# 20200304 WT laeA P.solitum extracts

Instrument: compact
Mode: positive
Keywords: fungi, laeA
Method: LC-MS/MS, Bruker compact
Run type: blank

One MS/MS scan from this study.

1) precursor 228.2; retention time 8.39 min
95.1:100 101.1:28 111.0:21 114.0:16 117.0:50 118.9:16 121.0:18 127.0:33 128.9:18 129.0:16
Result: Tentative composition C13H26NO2+.
